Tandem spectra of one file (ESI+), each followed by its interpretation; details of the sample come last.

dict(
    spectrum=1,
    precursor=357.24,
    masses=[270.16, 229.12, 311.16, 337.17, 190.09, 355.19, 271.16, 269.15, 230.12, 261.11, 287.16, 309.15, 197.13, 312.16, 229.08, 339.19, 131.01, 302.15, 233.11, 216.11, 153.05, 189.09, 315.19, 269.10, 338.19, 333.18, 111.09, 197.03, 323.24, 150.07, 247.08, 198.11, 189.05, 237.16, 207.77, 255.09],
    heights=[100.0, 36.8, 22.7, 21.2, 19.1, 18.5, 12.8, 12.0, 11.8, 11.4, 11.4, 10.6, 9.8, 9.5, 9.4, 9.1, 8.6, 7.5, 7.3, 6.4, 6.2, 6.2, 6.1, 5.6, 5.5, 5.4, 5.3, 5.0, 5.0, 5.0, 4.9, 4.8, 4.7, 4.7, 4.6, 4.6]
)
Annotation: Tentative composition C23H33O3+. This spectrum alone may not be enough to confirm it. It comes off at 298 s.

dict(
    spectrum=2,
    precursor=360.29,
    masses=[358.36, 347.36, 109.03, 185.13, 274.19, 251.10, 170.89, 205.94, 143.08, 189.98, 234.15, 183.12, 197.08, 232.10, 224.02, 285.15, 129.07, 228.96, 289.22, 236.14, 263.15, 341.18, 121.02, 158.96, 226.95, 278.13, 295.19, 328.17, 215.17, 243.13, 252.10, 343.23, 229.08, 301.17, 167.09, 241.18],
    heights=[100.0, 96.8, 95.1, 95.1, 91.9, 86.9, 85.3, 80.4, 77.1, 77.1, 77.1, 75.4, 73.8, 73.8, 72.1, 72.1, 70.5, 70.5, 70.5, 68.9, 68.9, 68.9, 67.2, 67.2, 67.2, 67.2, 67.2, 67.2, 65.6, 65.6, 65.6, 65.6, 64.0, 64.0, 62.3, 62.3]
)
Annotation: Tentative composition C23H38NO2+. This scan alone may not settle the call. It comes off at 392 s.

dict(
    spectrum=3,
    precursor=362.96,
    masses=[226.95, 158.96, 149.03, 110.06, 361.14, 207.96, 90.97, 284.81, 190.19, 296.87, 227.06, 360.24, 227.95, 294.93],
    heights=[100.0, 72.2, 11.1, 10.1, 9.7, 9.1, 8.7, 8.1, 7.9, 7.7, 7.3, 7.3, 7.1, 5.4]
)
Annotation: Likely inorganic or metal-containing ion. (p = 0.80). It comes off at 653 s.

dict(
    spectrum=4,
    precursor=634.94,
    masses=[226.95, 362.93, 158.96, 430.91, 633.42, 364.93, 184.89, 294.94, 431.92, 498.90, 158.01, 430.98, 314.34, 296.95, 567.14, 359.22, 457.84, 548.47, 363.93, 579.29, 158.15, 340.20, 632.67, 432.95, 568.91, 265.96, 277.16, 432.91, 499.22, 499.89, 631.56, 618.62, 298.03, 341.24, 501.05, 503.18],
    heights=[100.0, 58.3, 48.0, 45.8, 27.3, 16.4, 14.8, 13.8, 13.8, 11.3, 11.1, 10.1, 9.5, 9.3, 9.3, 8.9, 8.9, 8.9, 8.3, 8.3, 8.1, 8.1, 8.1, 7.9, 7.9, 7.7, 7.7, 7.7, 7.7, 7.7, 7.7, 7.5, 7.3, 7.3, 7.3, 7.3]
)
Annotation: Likely inorganic or metal-containing ion. This scan alone may not settle the call. (p = 0.71). It comes off at 664 s.

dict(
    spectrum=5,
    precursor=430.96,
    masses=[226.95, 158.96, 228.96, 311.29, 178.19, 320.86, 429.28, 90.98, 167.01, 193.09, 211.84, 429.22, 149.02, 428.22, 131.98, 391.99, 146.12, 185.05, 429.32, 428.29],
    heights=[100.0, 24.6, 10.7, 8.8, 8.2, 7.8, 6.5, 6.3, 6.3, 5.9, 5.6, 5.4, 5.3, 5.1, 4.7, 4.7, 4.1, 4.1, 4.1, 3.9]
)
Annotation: Likely inorganic or metal-containing ion. This scan alone may not settle the call. (p = 0.77). It comes off at 669 s.

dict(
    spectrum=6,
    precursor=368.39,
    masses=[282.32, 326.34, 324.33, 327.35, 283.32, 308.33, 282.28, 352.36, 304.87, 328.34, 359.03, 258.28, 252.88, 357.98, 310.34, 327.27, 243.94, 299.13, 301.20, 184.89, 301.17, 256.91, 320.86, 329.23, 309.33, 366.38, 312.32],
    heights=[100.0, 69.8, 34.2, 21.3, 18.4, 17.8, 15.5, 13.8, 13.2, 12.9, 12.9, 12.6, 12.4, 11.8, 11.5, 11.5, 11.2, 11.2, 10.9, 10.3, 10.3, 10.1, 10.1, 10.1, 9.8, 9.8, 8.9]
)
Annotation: Tentative composition C24H50NO+. (p = 0.53). It comes off at 671 s.

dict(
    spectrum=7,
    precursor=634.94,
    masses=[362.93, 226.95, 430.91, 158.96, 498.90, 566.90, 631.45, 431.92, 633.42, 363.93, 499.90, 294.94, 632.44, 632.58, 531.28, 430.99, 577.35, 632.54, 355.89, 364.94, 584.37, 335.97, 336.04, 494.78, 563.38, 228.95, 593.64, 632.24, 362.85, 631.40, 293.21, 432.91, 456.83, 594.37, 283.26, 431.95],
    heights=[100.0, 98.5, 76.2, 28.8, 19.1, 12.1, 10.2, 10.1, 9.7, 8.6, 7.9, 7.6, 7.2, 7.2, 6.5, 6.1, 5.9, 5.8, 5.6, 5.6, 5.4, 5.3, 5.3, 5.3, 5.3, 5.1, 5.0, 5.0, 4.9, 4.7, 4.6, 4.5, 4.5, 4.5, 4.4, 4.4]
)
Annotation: Likely inorganic or metal-containing ion. (p = 0.80). It comes off at 696 s.

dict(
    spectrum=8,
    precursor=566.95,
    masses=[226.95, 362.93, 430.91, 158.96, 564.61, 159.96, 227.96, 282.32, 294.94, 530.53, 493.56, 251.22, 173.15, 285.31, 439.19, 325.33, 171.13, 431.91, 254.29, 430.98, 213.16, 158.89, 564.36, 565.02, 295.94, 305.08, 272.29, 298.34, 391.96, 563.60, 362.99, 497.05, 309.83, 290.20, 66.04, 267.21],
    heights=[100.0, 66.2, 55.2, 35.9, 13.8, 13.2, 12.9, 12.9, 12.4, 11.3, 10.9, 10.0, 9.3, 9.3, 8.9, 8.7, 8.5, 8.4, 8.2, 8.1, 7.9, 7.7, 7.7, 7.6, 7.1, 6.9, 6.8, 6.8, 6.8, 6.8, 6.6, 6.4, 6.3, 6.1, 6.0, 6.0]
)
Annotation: Likely inorganic or metal-containing ion. This scan alone may not settle the call. (p = 0.60). It comes off at 703 s.

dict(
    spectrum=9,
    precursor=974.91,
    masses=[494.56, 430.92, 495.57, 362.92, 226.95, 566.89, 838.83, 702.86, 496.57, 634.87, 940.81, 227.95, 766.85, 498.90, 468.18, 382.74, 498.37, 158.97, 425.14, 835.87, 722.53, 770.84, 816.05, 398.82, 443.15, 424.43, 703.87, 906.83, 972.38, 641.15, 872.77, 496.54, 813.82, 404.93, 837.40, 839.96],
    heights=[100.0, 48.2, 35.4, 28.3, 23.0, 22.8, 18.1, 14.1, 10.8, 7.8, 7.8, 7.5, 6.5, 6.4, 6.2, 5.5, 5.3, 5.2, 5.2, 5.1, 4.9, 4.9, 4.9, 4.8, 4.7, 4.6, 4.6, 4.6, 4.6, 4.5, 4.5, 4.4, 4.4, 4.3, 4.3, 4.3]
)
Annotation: Tentative composition C62H120NO6+. It comes off at 706 s.

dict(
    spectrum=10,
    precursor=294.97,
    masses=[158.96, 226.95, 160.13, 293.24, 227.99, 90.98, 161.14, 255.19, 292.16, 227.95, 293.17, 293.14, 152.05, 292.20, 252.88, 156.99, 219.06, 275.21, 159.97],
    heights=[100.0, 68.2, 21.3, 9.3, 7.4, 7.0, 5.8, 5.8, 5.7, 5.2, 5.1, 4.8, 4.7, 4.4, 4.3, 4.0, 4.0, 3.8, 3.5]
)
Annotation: Likely inorganic or metal-containing ion. (p = 0.80). It comes off at 709 s.

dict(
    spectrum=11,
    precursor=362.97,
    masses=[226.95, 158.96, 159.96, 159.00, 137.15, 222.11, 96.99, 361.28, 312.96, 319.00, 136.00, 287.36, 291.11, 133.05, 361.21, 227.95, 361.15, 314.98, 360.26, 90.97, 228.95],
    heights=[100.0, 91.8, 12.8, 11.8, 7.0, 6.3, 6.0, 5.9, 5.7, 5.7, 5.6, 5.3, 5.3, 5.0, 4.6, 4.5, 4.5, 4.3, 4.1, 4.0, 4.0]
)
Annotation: Likely inorganic or metal-containing ion. (p = 0.80). It comes off at 717 s.

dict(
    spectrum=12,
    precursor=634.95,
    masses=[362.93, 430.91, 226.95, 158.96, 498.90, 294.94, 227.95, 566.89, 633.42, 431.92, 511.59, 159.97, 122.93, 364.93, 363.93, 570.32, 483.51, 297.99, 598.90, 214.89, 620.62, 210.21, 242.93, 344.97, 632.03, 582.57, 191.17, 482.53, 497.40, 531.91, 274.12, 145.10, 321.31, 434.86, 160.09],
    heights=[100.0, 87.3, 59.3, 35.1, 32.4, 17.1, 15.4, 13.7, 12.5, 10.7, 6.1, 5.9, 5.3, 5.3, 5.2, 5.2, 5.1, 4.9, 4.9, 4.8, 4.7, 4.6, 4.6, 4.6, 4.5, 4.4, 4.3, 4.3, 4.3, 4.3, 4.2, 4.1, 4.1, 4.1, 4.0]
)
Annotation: Likely inorganic or metal-containing ion. (p = 0.80). It comes off at 726 s.

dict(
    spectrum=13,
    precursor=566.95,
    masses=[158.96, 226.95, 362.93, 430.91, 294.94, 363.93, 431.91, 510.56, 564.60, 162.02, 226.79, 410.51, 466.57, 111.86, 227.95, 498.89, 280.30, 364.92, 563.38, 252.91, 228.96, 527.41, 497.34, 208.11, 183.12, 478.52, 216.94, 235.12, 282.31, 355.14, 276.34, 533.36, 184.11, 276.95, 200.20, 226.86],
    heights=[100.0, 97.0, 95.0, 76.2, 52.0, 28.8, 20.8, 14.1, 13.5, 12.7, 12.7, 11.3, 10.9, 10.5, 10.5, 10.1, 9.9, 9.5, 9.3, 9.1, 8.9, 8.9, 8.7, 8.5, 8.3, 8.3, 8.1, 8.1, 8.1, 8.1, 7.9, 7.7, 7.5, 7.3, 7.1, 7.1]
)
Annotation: Likely inorganic or metal-containing ion. This scan alone may not settle the call. (p = 0.68). It comes off at 735 s.

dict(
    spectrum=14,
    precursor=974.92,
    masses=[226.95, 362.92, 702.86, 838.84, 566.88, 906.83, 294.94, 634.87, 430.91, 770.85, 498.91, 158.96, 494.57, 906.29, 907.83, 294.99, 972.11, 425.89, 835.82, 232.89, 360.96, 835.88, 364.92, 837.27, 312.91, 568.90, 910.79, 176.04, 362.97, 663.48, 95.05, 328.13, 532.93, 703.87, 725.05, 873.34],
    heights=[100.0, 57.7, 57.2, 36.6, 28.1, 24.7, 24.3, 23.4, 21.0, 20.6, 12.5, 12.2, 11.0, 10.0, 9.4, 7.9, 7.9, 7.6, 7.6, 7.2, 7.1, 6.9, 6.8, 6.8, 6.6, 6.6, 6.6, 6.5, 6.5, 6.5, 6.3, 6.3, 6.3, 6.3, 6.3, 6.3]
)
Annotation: Tentative composition C62H120NO6+. This scan alone may not settle the call. It comes off at 739 s.

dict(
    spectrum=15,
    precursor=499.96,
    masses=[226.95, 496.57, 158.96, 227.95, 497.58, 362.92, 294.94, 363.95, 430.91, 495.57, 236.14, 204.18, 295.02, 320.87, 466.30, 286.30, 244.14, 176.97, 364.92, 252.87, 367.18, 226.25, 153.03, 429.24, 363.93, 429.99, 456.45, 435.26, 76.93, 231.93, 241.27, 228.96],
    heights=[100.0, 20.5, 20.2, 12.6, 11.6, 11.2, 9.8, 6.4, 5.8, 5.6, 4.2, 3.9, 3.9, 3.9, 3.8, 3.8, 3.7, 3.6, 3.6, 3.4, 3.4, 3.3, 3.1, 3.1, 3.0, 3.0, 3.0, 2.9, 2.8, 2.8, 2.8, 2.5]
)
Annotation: Likely inorganic or metal-containing ion. (p = 0.80). It comes off at 742 s.

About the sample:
Organism or sample type: Cyanobacteria
MS platform: maXis
Preparation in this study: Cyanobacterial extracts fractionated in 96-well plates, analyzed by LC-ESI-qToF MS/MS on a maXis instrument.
Run details: method: LC-ESI-qToF MS/MS, maXis
Data set: Cyanobacteria
MassIVE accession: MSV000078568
